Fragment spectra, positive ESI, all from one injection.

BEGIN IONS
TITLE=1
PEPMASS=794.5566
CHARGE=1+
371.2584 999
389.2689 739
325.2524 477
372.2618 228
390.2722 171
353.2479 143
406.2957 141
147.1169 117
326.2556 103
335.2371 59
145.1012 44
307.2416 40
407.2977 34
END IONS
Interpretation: [2M+NH4]+ of C24H36O4; best candidate, uncertain: 3,12-Diketocholanic acid, CC(CCC(=O)O)C1CCC2C3CCC4CC(=O)CCC4(C)C3CC(=O)C12C. Class: Steroids and steroid derivatives. This ion alone may not settle the call. Estimated probability 0.60. It comes off at 4.8 min.
Peak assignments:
m/z 145.1012 C11H13+
m/z 147.1169 C11H15+
m/z 307.2416 C23H31+
m/z 325.2524 C23H33O+
m/z 335.2371 C24H31O+
m/z 353.2479 C24H33O2+
m/z 371.2584 C24H35O3+
m/z 389.2689 C24H37O4+
m/z 406.2957 C24H40NO4+

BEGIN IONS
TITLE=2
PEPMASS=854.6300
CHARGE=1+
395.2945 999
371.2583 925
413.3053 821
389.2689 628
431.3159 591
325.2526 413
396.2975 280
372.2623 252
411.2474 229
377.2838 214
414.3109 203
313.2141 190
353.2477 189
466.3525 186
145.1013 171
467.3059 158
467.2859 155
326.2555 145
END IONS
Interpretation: Small ions: 145.1013 C11H13+. It comes off at 4.8 min.

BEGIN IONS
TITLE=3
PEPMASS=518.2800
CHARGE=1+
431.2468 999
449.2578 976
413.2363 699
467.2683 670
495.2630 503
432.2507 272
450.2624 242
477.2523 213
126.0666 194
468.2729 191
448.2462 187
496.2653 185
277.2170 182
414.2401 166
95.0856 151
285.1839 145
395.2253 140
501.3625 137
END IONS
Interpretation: Best ion formula, uncertain: C21H44NO13+. The call may need more than this one scan. It comes off at 4.7 min.

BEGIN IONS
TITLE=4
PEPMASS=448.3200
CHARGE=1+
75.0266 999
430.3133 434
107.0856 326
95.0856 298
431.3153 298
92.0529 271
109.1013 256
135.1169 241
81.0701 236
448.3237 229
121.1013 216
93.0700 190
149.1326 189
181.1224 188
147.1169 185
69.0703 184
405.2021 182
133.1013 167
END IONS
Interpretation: Small ions: 149.1326 C11H17+, 147.1169 C11H15+, 135.1169 C10H15+, 133.1013 C10H13+, 121.1013 C9H13+, 109.1013 C8H13+, 107.0856 C8H11+, 95.0856 C7H11+, 93.0700 C7H9+, 81.0701 C6H9+, 69.0703 C5H9+. It comes off at 4.9 min.

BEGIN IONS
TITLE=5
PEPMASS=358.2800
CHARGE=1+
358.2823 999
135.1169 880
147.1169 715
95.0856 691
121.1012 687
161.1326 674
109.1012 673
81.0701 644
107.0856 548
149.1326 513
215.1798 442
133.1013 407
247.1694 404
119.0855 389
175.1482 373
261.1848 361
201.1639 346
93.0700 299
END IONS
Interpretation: Small ions: 149.1326 C11H17+, 147.1169 C11H15+, 135.1169 C10H15+, 133.1013 C10H13+, 121.1012 C9H13+, 119.0855 C9H11+, 109.1012 C8H13+, 107.0856 C8H11+, 95.0856 C7H11+, 93.0700 C7H9+, 81.0701 C6H9+. It comes off at 4.7 min.

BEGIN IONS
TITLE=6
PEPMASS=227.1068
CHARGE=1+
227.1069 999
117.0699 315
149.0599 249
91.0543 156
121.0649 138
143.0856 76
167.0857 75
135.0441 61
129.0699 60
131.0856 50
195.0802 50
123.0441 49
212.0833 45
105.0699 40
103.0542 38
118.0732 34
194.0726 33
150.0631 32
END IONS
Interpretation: [M+H]+ of C15H14O2; best candidate, uncertain: Pinosylvin methyl ether, COc1cc(O)cc(C=Cc2ccccc2)c1. Class: Stilbenes. Estimated probability 0.65. It comes off at 4.8 min.
Peak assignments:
m/z 91.0543 C7H7+
m/z 103.0542 C8H7+
m/z 105.0699 C8H9+
m/z 117.0699 C9H9+
m/z 121.0649 C8H9O+
m/z 123.0441 C7H7O2+
m/z 129.0699 C10H9+ (loss of C5H6O2)
m/z 131.0856 C10H11+ (loss of C5H4O2)
m/z 135.0441 C8H7O2+ (loss of C7H8)
m/z 143.0856 C11H11+ (loss of C4H4O2)
m/z 149.0599 C9H9O2+ (loss of C6H6)
m/z 167.0857 C13H11+ (loss of C2H4O2)
m/z 194.0726 C14H10O+•
m/z 195.0802 C14H11O+ (loss of CH4O)
m/z 212.0833 C14H12O2+•
m/z 227.1069 precursor
Structure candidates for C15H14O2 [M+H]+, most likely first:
Pinosylvin methyl ether, COc1cc(O)cc(C=Cc2ccccc2)c1 (0.65)
C=C1C(OC)=CC(=O)C1C=Cc1ccccc1 (0.04)
5-methoxy-2-[(E)-2-phenylethenyl]phenol, COc1ccc(C=Cc2ccccc2)c(O)c1 (0.03)
none of these (0.28)

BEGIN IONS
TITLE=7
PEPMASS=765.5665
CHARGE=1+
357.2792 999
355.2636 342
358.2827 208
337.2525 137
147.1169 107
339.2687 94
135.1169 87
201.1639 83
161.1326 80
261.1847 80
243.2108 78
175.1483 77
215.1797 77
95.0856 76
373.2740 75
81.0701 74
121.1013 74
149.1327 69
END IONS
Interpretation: Best ion formula, uncertain: C48H77O7+. Estimated probability 0.76. It comes off at 4.6 min.
Peak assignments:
m/z 81.0701 C6H9+
m/z 95.0856 C7H11+
m/z 121.1013 C9H13+
m/z 135.1169 C10H15+
m/z 147.1169 C11H15+
m/z 149.1327 C11H17+
m/z 161.1326 C12H17+
m/z 175.1483 C13H19+
m/z 201.1639 C15H21+
m/z 215.1797 C16H23+
m/z 243.2108 C18H27+
m/z 261.1847 C17H25O2+
m/z 337.2525 C24H33O+
m/z 339.2687 C24H35O+
m/z 355.2636 C24H35O2+
m/z 357.2792 C24H37O2+
m/z 373.2740 C24H37O3+

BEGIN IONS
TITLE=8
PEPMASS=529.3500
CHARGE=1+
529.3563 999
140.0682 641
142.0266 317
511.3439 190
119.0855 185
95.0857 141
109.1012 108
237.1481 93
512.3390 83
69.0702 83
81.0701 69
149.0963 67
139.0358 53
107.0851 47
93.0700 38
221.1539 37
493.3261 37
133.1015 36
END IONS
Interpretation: Small ions: 133.1015 C10H13+, 119.0855 C9H11+, 109.1012 C8H13+, 107.0851 C8H11+, 95.0857 C7H11+, 93.0700 C7H9+, 81.0701 C6H9+, 69.0702 C5H9+. It comes off at 4.8 min.

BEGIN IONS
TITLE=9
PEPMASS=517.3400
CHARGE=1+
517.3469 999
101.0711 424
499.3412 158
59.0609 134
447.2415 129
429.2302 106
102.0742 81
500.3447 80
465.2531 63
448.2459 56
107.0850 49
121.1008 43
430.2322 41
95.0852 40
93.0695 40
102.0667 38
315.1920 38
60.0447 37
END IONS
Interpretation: Small ions: 121.1008 C9H13+, 107.0850 C8H11+, 101.0711 C4H9N2O+, 95.0852 C7H11+, 93.0695 C7H9+, 60.0447 C2H6NO+, 59.0609 C2H7N2+. It comes off at 4.8 min.

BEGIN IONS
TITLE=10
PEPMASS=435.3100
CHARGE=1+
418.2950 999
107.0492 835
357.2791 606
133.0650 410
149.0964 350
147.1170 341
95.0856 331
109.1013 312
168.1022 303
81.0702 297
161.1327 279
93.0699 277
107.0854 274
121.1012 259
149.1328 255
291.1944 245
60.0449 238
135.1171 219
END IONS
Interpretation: Best ion formula, uncertain: C26H43O5+. Estimated probability 0.80. It comes off at 4.7 min.
Peak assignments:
m/z 81.0702 C6H9+
m/z 93.0699 C7H9+
m/z 95.0856 C7H11+
m/z 107.0492 C7H7O+
m/z 107.0854 C8H11+
m/z 109.1013 C8H13+
m/z 121.1012 C9H13+
m/z 133.0650 C9H9O+
m/z 135.1171 C10H15+
m/z 147.1170 C11H15+
m/z 149.0964 C10H13O+
m/z 149.1328 C11H17+
m/z 161.1327 C12H17+
m/z 291.1944 C18H27O3+
m/z 357.2791 C24H37O2+ (loss of C2H6O3)

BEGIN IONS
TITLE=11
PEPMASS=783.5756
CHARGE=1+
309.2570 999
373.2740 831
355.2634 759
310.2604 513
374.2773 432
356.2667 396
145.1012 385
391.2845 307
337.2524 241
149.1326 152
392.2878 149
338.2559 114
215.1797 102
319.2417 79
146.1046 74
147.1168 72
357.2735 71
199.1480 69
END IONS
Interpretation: Best ion formula, uncertain: C48H79O8+. This scan alone may not settle the call. Estimated probability 0.78. It comes off at 4.7 min.
Peak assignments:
m/z 145.1012 C11H13+
m/z 147.1168 C11H15+
m/z 149.1326 C11H17+
m/z 199.1480 C15H19+
m/z 215.1797 C16H23+
m/z 309.2570 C23H33+
m/z 319.2417 C24H31+
m/z 337.2524 C24H33O+
m/z 355.2634 C24H35O2+
m/z 373.2740 C24H37O3+
m/z 391.2845 C24H39O4+

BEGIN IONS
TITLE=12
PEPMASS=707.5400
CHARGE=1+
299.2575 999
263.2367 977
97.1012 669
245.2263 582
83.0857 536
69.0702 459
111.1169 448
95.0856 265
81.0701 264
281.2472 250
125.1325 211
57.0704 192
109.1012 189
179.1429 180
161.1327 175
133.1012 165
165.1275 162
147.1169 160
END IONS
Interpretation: Small ions: 161.1327 C12H17+, 147.1169 C11H15+, 133.1012 C10H13+, 125.1325 C9H17+, 111.1169 C8H15+, 109.1012 C8H13+, 97.1012 C7H13+, 95.0856 C7H11+, 83.0857 C6H11+, 81.0701 C6H9+, 69.0702 C5H9+, 57.0704 C4H9+. Candidate ion formulas, none certain: C49H71O3+ (100% of fragment height). It comes off at 4.7 min.

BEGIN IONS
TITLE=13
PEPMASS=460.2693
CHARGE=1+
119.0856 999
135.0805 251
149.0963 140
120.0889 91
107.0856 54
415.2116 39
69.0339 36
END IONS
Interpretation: Likely formula C26H34O6 ([M+NH4]+, ion C26H38NO6+). This scan alone may not settle the call. Estimated probability 0.70. It comes off at 4.8 min.
Peak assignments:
m/z 107.0856 C8H11+
m/z 119.0856 C9H11+
m/z 135.0805 C9H11O+
m/z 149.0963 C10H13O+

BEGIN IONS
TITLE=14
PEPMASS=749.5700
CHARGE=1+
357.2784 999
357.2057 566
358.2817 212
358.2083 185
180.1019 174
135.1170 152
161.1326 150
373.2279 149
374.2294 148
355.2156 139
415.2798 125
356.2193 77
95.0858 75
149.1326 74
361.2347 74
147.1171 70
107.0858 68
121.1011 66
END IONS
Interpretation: Best ion formula, uncertain: C48H77O6+. This ion alone may not settle the call. Estimated probability 0.65. It comes off at 4.7 min.
Peak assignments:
m/z 95.0858 C7H11+
m/z 107.0858 C8H11+
m/z 121.1011 C9H13+
m/z 135.1170 C10H15+
m/z 147.1171 C11H15+
m/z 149.1326 C11H17+
m/z 161.1326 C12H17+
m/z 357.2057 C22H29O4+
m/z 357.2784 C24H37O2+

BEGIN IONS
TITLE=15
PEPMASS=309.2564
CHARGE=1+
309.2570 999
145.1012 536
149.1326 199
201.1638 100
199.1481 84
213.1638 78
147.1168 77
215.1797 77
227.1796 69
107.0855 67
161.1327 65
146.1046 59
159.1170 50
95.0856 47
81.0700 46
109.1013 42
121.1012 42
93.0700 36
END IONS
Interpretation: Best ion formula, uncertain: C23H33+. May be an in-source fragment. Estimated probability 0.88. It comes off at 4.7 min.
Peak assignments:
m/z 81.0700 C6H9+
m/z 93.0700 C7H9+
m/z 95.0856 C7H11+
m/z 107.0855 C8H11+
m/z 109.1013 C8H13+
m/z 121.1012 C9H13+
m/z 145.1012 C11H13+
m/z 147.1168 C11H15+
m/z 149.1326 C11H17+
m/z 159.1170 C12H15+
m/z 161.1327 C12H17+
m/z 199.1481 C15H19+
m/z 201.1638 C15H21+
m/z 213.1638 C16H21+ (loss of C7H12)
m/z 215.1797 C16H23+ (loss of C7H10)
m/z 227.1796 C17H23+ (loss of C6H10)
m/z 309.2570 precursor

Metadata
Organism or sample type: Rattus norvegicus
Mass spectrometer: Q Exactive
Material: feces
Dataset: ONR RatStudy
Tags: Sleep Deprivation
Accession: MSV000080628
